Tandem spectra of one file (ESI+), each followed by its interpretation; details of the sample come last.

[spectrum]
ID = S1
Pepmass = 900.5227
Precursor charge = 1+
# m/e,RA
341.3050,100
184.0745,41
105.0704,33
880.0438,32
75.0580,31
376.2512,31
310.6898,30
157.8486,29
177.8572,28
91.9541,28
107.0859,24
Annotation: By mass alone: 107.0859 C8H11+, 105.0704 C8H9+. Eluted at 103 s. Collision energy 30.

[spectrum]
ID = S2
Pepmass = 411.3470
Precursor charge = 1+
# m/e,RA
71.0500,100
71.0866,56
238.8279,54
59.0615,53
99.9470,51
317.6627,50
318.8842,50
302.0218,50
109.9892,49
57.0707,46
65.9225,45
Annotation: Ion formula probably C25H47O4+. Much of the strong signal is not assigned to this ion. Eluted at 105 s. Collision energy 30.

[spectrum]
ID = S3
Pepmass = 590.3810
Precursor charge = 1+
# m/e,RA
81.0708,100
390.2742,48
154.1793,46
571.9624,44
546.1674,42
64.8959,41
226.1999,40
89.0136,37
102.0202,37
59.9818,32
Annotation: Ion formula probably C30H57NO8P+. Another ion of the same compound would help confirm this. Much of the strong signal is not assigned to this ion. Eluted at 108 s. Collision energy 30.

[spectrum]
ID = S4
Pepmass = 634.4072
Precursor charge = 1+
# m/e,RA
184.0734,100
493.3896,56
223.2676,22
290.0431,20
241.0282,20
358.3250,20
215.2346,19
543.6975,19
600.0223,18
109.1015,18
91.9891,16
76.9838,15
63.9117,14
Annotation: Ion formula probably C32H61NO9P+. Likely class: Glycerophospholipids. Estimated probability 0.74. Eluted at 108 s. Collision energy 30.
Peaks: m/z 109.1015 C8H13+; m/z 184.0734 C5H15NO4P+; m/z 241.0282 C10H10O5P+; m/z 290.0431 C10H13NO7P+; m/z 493.3896 C30H53O5+ loss of C2H8NO4P

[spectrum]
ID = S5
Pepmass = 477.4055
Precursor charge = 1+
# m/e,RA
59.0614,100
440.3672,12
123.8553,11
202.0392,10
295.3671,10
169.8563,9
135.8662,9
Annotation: By mass alone: 59.0614 C2H7N2+. Candidate ion formulas, none certain: C29H53N2O3+ (score 0.40, explains 45%). Eluted at 119 s. Collision energy 30.

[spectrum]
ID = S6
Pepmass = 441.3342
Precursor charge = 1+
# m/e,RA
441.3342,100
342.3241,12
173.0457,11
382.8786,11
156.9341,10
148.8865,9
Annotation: Composition C27H46NaO3+; not identified further. Another ion of the same compound would help confirm this. Eluted at 119 s. Collision energy 30.

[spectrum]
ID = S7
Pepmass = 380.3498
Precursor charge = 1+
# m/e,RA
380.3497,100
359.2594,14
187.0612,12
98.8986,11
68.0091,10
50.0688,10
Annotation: Composition C22H47NNaO2+; not identified further. Another ion of the same compound would help confirm this. Eluted at 121 s. Collision energy 30.

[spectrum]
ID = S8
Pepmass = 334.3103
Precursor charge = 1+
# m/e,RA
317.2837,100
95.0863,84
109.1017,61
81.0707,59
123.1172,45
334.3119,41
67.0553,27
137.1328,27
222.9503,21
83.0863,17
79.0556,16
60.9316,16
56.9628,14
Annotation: Composition C22H40NO+; not identified further. Estimated probability 0.99. Eluted at 123 s. Collision energy 30.
Peaks: m/z 67.0553 C5H7+; m/z 79.0556 C6H7+; m/z 81.0707 C6H9+; m/z 83.0863 C6H11+; m/z 95.0863 C7H11+; m/z 109.1017 C8H13+; m/z 123.1172 C9H15+; m/z 137.1328 C10H17+ loss of C12H23NO; m/z 334.3119 C22H40NO+ (precursor)

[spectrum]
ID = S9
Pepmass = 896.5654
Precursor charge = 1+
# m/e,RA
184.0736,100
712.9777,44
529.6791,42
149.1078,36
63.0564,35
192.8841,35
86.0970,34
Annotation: Ion formula probably C48H83NO12P+. Eluted at 126 s. Collision energy 30.

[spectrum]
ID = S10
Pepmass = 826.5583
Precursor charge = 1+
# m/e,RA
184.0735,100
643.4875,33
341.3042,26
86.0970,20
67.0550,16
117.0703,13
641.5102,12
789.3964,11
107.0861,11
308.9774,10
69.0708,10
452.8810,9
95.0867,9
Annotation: Ion formula probably C43H82NNaO10P+. Another ion of the same compound would help confirm this. Estimated probability 0.66. The spectrum may be mixed. Eluted at 131 s. Collision energy 30.
Peaks: m/z 67.0550 C5H7+; m/z 69.0708 C5H9+; m/z 86.0970 C5H12N+; m/z 95.0867 C7H11+; m/z 107.0861 C8H11+; m/z 117.0703 C9H9+; m/z 641.5102 C41H70O3P+ loss of C2H12NNaO7

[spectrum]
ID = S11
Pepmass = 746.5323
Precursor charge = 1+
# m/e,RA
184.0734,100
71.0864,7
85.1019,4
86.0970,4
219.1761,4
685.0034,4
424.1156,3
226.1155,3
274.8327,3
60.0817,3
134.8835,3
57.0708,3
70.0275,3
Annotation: Likely the lipid PC 32:2;O (C40H76NO9P, [M+H]+). Estimated probability 0.76. The spectrum may be mixed. Eluted at 135 s. Collision energy 30.
Peaks: m/z 71.0864 C5H11+; m/z 85.1019 C6H13+; m/z 86.0970 C5H12N+; m/z 184.0734 C5H15NO4P+

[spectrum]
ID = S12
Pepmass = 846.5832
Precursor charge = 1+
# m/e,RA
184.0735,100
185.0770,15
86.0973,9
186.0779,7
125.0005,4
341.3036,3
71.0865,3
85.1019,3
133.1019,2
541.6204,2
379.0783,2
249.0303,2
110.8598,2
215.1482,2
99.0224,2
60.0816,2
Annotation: [M+H]+ of C45H84NO11P; a weak lead is CCCCCCCCCCCCCCCCC(=O)OC(COC(=O)CCCCCCC1C(O)CC(=O)C1C=CC(O)CCCCC)COP(=O)([O-])OCC[N+](C)(C)C or something close to it. Likely class: Glycerophospholipids. Estimated probability 0.51. The spectrum may be mixed. Eluted at 136 s. Collision energy 30.
Peaks: m/z 86.0973 C5H12N+; m/z 184.0735 C5H15NO4P+

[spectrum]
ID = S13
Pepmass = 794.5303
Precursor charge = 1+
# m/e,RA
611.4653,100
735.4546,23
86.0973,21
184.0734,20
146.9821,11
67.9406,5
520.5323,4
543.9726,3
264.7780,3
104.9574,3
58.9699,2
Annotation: Likely the lipid PC 34:3;O (C42H78NO9P, [M+Na]+). Estimated probability 0.90. Eluted at 138 s. Collision energy 30.
Peaks: m/z 86.0973 C5H12N+; m/z 146.9821 C2H5NaO4P+

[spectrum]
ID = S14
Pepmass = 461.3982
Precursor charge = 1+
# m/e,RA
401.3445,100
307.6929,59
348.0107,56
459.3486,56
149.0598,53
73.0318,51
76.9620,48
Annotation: Ion formula probably C30H53O3+. Much of the strong signal is not assigned to this ion. Eluted at 139 s. Collision energy 30.

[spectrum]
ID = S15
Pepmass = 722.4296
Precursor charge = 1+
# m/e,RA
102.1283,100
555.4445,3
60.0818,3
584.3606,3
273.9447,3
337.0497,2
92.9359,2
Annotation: By mass alone: 102.1283 C6H16N+. Candidate ion formulas, none certain: C39H66NO7P2+ (score 0.43, explains 93%). Eluted at 145 s. Collision energy 30.

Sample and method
Species: Homo sapiens
Mass spectrometer: Thermo Q Exactive Orbitrap
Method: reversed-phase C18, positive mode
Extract: methanol
Clinical group: healthy control
Material: whole blood
This injection: sample source: Whole blood; chromatography: Reversed phase; Phenomenex Kinetex C18 (30 x 2.1mm,1.7um)
Study: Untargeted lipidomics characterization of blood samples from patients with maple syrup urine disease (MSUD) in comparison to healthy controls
